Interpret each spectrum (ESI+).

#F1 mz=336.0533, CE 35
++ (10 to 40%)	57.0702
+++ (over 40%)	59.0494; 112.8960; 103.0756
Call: Tentatively 5'-methylthioadenosine, CSCC1OC(n2cnc3c(N)ncnc32)C(O)C1O (C11H15N5O3S, [M+K]+). Another ion of the same compound would help confirm this. Confidence 0.52. RT 126 s.
Fragment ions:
103.0756: C5H11O2+
59.0494: C3H7O+
57.0702: C4H9+

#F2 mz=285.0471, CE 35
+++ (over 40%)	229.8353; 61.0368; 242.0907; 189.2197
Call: Tentative composition C10H13N4O2S2+. A better scan would help confirm this. Some main peaks are unassigned, so the spectrum may be mixed. RT 127 s.

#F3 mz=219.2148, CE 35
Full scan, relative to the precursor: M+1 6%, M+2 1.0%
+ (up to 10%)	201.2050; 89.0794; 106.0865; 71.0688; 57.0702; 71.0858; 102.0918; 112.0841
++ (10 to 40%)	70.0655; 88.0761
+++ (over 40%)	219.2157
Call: Tentatively 2-[2-hydroxyethyl(octyl)amino]ethanol, CCCCCCCCN(CCO)CCO (C12H27NO2, [M+H]+). Class: Organonitrogen compounds. The selected precursor is its M+1 isotope peak. Confidence 0.54. RT 129 s.

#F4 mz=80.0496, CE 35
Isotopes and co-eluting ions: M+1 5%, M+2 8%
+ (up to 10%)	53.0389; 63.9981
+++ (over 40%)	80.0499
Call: Tentative composition C5H6N+. Confidence 0.87. RT 122 s.
Fragment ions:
80.0499: C5H6N+ precursor
53.0389: C4H5+ loss of HCN

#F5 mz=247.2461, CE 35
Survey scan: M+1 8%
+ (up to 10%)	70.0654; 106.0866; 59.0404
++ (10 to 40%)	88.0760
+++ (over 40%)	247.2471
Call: Tentative composition C14H32NO2+. The selected precursor is its M+1 isotope peak. Confidence 0.89. RT 124 s.

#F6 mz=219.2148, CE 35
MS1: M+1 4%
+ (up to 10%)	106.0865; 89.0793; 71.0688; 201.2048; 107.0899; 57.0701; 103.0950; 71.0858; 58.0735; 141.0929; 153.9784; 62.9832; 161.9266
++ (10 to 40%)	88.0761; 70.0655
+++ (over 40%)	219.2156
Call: Tentatively 2-[2-hydroxyethyl(octyl)amino]ethanol, CCCCCCCCN(CCO)CCO (C12H27NO2, [M+H]+). Class: Organonitrogen compounds. The selected precursor is its M+1 isotope peak. Confidence 0.54. RT 124 s.

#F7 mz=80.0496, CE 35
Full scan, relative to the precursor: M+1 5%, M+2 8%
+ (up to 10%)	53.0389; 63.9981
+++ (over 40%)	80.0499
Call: Tentative composition C5H6N+. May be an in-source fragment. Confidence 0.87. RT 128 s.
Fragment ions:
80.0499: C5H6N+ precursor
53.0389: C4H5+ loss of HCN

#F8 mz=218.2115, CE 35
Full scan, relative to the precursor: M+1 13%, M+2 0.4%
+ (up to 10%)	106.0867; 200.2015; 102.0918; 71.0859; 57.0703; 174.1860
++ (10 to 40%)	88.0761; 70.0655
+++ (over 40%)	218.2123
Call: Tentatively 2-[2-hydroxyethyl(octyl)amino]ethanol, CCCCCCCCN(CCO)CCO (C12H27NO2, [M+H]+). Class: Organonitrogen compounds. Confidence 0.60. RT 128 s.
Fragment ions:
218.2123: C12H28NO2+ precursor
200.2015: C12H26NO+ loss of H2O
174.1860: C10H24NO+ loss of C2H4O
106.0867: C4H12NO2+
102.0918: C5H12NO+
88.0761: C4H10NO+
71.0859: C5H11+
70.0655: C4H8N+
57.0703: C4H9+
Candidates, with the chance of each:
2-[2-hydroxyethyl(octyl)amino]ethanol, CCCCCCCCN(CCO)CCO as [M+H]+, p=0.60
Dodecanoic acid, CCCCCCCCCCCC(=O)O as [M+NH4]+, p=0.07
none of these, p=0.33

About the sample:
Organism or sample type: Vibrio cholerae
MS platform: Thermo Fusion Orbitrap
Sample metadata: material: bacterial cells; method: hilic pos; strain: N16961 background
Study: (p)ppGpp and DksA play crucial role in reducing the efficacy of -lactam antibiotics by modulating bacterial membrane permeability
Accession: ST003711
